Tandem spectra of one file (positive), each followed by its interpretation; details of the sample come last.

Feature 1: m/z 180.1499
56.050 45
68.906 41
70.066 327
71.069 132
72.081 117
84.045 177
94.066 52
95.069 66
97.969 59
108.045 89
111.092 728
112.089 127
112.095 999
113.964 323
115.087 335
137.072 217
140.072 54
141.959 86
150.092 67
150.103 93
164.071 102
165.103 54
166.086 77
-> The ion is C10H18N3+. This scan alone may not settle the call. Some main peaks are unassigned, so the spectrum may be mixed. RT = 0.9 min

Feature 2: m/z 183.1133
70.066 121 C4H8N+ (C5H7NO2 lost)
72.081 500 C4H10N+ (C5H5NO2 lost)
72.938 58
80.050 81 C5H6N+ (C4H9NO2 lost)
84.045 812 C4H6NO+ (C5H9NO lost)
97.969 93
98.060 75 C5H8NO+ (C4H7NO lost)
101.950 70
108.045 342 C6H6NO+ (C3H9NO lost)
109.048 81
110.060 54 C6H8NO+ (C3H7NO lost)
113.964 655
115.087 209 C5H11N2O+ (C4H4O lost)
123.081 97 C8H11O+ (CH4N2O lost)
131.975 48
137.071 60 C7H9N2O+ (C2H6O lost)
138.092 178 C8H12NO+ (CH3NO lost)
141.102 59 C7H13N2O+ (C2H2O lost)
141.959 192
148.823 39
159.970 99
165.066 89
166.087 98 C9H12NO2+ (NH3 lost)
166.123 50
183.113 999 precursor
-> The ion is C9H15N2O2+. This scan alone may not settle the call. (p = 0.97). RT = 0.9 min

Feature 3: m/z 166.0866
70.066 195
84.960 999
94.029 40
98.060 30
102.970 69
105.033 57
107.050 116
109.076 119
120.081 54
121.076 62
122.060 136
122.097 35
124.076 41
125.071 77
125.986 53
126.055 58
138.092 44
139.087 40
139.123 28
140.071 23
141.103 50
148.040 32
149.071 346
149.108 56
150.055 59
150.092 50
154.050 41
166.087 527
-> The ion is C9H12NO2+. Possibly formed in the source. Some main peaks are unassigned, so the spectrum may be mixed. RT = 0.9 min

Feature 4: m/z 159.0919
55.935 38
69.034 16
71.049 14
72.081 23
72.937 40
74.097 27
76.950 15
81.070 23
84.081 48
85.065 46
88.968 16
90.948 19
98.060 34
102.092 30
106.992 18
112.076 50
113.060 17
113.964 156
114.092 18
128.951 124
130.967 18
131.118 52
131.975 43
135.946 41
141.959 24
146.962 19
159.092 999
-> Ion formula probably C10H11N2+. This scan alone may not settle the call. RT = 0.9 min

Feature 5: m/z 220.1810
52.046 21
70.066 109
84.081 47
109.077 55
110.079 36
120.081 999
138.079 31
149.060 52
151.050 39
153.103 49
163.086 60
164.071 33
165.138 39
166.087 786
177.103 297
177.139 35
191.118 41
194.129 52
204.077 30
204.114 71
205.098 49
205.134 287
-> Ion formula probably C13H22N3+. Some main peaks are unassigned, so the spectrum may be mixed. RT = 0.9 min

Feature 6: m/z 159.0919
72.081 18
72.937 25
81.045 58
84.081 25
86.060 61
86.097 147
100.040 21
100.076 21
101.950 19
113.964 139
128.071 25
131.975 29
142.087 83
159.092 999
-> Ion formula probably C10H11N2+. This scan alone may not settle the call. RT = 0.8 min

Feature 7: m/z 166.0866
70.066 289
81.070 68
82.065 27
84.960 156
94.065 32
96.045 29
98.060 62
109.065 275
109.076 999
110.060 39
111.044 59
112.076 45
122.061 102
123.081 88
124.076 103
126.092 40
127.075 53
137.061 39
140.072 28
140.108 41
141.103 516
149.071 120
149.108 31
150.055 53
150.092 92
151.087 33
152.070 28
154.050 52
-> Ion formula probably C9H12NO2+. Possibly formed in the source. Some main peaks are unassigned, so the spectrum may be mixed. RT = 0.9 min

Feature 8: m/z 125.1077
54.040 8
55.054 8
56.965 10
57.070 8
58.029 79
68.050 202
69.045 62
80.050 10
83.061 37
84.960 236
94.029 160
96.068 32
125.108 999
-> Ion formula probably C7H13N2+. This scan alone may not settle the call. RT = 0.8 min

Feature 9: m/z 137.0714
58.919 7
63.925 7
68.050 13 C4H6N+ (C3H3NO lost)
79.055 8
80.050 11 C5H6N+ (C2H3NO lost)
82.065 20 C5H8N+ (C2HNO lost)
94.065 42 C6H8N+ (HNCO lost)
95.061 35 C5H7N2+ (C2H2O lost)
96.081 11
105.070 236
106.074 19
109.076 184 C6H9N2+ (CO lost)
110.060 43 C6H8NO+ (HCN lost)
122.084 8
133.063 8
137.071 999 precursor
-> The ion is C7H9N2O+. (p = 0.98). RT = 0.8 min

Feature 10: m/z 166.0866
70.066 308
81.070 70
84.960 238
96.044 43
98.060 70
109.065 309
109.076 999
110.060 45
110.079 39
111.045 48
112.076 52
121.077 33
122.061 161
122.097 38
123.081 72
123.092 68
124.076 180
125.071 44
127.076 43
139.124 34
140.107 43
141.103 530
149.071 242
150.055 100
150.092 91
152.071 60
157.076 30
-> Ion formula probably C9H12NO2+. Possibly formed in the source. Some main peaks are unassigned, so the spectrum may be mixed. RT = 0.9 min

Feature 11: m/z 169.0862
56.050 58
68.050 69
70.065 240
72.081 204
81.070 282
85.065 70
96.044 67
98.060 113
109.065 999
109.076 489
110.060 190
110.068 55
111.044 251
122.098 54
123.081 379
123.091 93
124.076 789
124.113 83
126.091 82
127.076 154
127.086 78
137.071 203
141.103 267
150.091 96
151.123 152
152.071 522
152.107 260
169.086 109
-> Neutral losses: C2H2O to 127.076, CH2O2 to 123.081, C2H4O2 to 109.065. Small ions: 137.071 C7H9N2O+, 127.076 C7H11O2+, 124.076 C7H10NO+, 123.081 C8H11O+, 111.044 C6H7O2+, 110.060 C6H8NO+, 109.076 C6H9N2+, 109.065 C7H9O+, 98.060 C5H8NO+, 96.044 C5H6NO+, 85.065 C5H9O+, 81.070 C6H9+. No formula scored well. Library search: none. RT = 0.9 min

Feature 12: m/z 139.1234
69.070 20
70.066 669 C4H8N+ (C4H7N lost)
82.065 69 C5H8N+ (C3H7N lost)
93.116 19
94.066 59 C6H8N+ (C2H7N lost)
96.081 91 C6H10N+ (C2H5N lost)
97.076 22
98.060 27
111.092 30 C6H11N2+ (C2H4 lost)
111.969 21
112.076 211
120.115 19
122.060 44
139.123 999 precursor
-> Ion formula probably C8H15N2+. (p = 0.77). RT = 0.8 min

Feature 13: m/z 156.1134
69.070 48 C5H9+ (C2H5N3O lost)
70.066 169 C4H8N+ (C3H6N2O lost)
82.066 60 C5H8N+ (C2H6N2O lost)
84.081 108 C5H10N+ (C2H4N2O lost)
86.097 999 C5H12N+ (C2H2N2O lost)
95.086 67
96.045 205 C5H6NO+ (C2H8N2 lost)
96.081 82 C6H10N+ (CH4N2O lost)
97.065 100 C6H9O+ (CH5N3 lost)
98.060 114 C5H8NO+ (C2H6N2 lost)
100.076 96 C5H10NO+ (C2H4N2 lost)
110.061 186 C6H8NO+ (CH6N2 lost)
110.097 121
112.076 222 C6H10NO+ (CH4N2 lost)
113.071 280 C5H9N2O+ (C2H5N lost)
113.108 83 C6H13N2+ (HNCO lost)
114.055 72
114.092 125 C6H12NO+ (CH2N2 lost)
124.076 52
128.119 149 C6H14N3+ (CO lost)
129.103 64 C6H13N2O+ (HCN lost)
137.108 105
138.055 833
138.092 430
139.059 114
139.077 50
139.086 190 C7H11N2O+ (NH3 lost)
156.114 501 precursor
-> C7H14N3O+; most likely C7H13N3O as [M+H]+. No structure assigned. (p = 0.86). RT = 0.8 min.
Structure candidates for C7H13N3O [M+H]+, most likely first: 2-amino-4-(2-methylpropyl)-1,4-dihydroimidazol-5-one, CC(C)CC1N=C(N)NC1=O 0.06; 2-amino-4-butyl-1,4-dihydroimidazol-5-one, CCCCC1N=C(N)NC1=O 0.05; 2-amino-4,4-diethyl-1H-imidazol-5-one, CCC1(CC)N=C(N)NC1=O 0.04; none of these 0.85

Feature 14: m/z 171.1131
55.055 75 C4H7+ (C4H8N2O2 lost)
70.066 391 C4H8N+ (C4H7NO2 lost)
72.081 197 C4H10N+ (C4H5NO2 lost)
83.049 96 C5H7O+ (C3H8N2O lost)
83.086 68 C6H11+ (C2H4N2O2 lost)
84.081 909 C5H10N+ (C3H5NO2 lost)
86.097 67 C5H12N+ (C3H3NO2 lost)
93.070 97 C7H9+ (CH6N2O2 lost)
98.060 61 C5H8NO+ (C3H7NO lost)
100.076 311 C5H10NO+ (C3H5NO lost)
100.112 282 C6H14N+ (C2HNO2 lost)
107.086 58
111.081 213 C7H11O+ (CH4N2O lost)
112.076 266 C6H10NO+ (C2H5NO lost)
124.076 116 C7H10NO+ (CH5NO lost)
125.071 63 C6H9N2O+ (C2H6O lost)
125.096 226
126.092 743 C7H12NO+ (CH3NO lost)
128.070 91 C6H10NO2+ (C2H5N lost)
129.103 58 C6H13N2O+ (C2H2O lost)
140.071 70 C7H10NO2+ (CH5N lost)
152.071 186
153.075 77
153.092 59
154.087 861 C8H12NO2+ (NH3 lost)
154.123 999
155.126 56
171.113 90 precursor
-> C8H15N2O2+; most likely C8H14N2O2 as [M+H]+. No structure assigned. (p = 0.72). RT = 0.9 min

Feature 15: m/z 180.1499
70.066 291 C4H8N+ (C6H10N2 lost)
71.069 13
84.045 300
94.029 36
94.065 41 C6H8N+ (C4H10N2 lost)
98.060 14
105.034 15
108.045 126
111.092 777 C6H11N2+ (C4H7N lost)
111.968 17
112.089 17
112.095 120
119.109 13
122.060 20
136.076 33
139.087 18
153.103 27
153.138 18
163.087 38
164.071 49
164.107 19
165.066 16
180.150 999 precursor
-> The ion is C10H18N3+. This scan alone may not settle the call. (p = 0.97). RT = 0.9 min

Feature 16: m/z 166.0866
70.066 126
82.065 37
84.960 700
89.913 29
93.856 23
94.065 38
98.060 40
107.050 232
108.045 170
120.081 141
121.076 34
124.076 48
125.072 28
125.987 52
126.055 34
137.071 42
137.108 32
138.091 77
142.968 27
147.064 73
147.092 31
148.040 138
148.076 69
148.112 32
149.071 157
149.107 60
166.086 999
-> The ion is C9H12NO2+. Possibly formed in the source. RT = 0.9 min

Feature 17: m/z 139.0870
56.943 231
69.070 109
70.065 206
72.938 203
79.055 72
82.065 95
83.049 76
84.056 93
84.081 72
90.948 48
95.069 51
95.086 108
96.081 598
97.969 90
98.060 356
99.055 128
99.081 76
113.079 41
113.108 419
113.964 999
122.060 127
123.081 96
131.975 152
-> Ion formula probably C7H11N2O+. Some main peaks are unassigned, so the spectrum may be mixed. RT = 0.9 min

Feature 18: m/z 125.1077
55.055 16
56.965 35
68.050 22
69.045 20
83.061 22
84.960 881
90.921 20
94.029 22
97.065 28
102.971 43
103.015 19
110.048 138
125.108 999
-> Ion formula probably C7H13N2+. This scan alone may not settle the call. RT = 0.9 min

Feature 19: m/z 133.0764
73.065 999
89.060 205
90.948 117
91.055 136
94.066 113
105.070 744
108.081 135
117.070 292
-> Ion formula probably C8H9N2+. This scan alone may not settle the call. Some main peaks are unassigned, so the spectrum may be mixed. RT = 0.9 min

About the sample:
Species: Homo sapiens
MS platform: Q Exactive
Preparation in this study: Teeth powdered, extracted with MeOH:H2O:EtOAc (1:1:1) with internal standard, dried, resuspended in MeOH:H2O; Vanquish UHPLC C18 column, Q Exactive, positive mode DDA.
Material: tooth crown (enamel and dentin)
Treatment: hydrogen peroxide bleaching
Method: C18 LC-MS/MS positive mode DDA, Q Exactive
Dataset: phase 3 300 human teeth samples
